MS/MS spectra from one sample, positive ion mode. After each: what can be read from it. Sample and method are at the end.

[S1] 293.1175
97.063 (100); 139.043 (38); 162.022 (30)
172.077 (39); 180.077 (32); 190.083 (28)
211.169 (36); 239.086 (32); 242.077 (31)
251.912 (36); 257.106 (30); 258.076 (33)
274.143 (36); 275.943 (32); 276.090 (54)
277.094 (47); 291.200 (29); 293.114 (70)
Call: Mass differences fit NH3 to 276.090, 3 H2O to 239.086. tR 2.2 min.

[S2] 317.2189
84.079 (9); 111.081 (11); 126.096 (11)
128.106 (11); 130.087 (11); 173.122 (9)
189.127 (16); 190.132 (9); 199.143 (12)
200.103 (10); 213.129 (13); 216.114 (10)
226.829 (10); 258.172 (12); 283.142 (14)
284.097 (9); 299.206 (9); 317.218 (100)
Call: Fragments with one fitting formula: 130.087 C6H12NO2+, 111.081 C7H11O+. tR 2.2 min.

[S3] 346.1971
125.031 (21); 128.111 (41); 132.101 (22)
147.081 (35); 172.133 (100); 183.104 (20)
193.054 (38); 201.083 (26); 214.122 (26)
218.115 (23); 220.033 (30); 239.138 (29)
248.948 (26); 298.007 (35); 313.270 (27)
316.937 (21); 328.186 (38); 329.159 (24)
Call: Mass differences fit H2O to 328.186. tR 2.5 min.

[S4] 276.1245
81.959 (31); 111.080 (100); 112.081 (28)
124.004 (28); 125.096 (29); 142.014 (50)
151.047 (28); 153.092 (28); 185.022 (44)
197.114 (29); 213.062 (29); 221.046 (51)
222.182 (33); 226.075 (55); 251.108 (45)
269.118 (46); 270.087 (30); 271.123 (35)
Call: Fragments with one fitting formula: 142.014 C5H4NO4+. tR 2.9 min.

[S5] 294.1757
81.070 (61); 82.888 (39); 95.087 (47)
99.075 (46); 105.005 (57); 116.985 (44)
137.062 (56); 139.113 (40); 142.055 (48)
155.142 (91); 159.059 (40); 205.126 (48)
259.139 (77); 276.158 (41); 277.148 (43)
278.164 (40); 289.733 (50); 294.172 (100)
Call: Mass differences fit NH3 to 277.148, H2O + NH3 to 259.139. Fragments with one fitting formula: 81.070 C6H9+. tR 3.1 min.

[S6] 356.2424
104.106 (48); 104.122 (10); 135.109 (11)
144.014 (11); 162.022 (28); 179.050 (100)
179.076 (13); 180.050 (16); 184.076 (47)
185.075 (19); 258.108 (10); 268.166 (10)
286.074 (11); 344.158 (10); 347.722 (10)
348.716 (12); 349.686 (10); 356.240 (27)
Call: Fragments with one fitting formula: 104.106 C5H14NO+. Commonly read as 104.106 (choline), though other structures fit. tR 3.8 min.

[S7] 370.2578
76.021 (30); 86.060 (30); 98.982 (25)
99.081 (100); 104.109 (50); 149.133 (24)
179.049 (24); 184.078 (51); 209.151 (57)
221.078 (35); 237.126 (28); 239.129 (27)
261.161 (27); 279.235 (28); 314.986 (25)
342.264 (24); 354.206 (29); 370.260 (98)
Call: Ion formula probably C20H36NO5+. Much of the strong signal is not assigned to this ion. tR 4.1 min.

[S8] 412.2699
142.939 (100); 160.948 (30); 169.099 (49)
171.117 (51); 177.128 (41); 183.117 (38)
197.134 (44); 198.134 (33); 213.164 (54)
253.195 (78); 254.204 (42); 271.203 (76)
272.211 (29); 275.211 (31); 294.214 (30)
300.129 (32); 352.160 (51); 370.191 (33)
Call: Fragments with one fitting formula: 171.117 C13H15+. tR 4.1 min.

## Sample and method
Source: Homo sapiens
Instrument: maXis
Sample metadata: treatment: personal products before study; time: week 0.5; clinical group: healthy; method: C18 positive ESI, maXis Q-TOF; material: skin swab, Armpit
Title: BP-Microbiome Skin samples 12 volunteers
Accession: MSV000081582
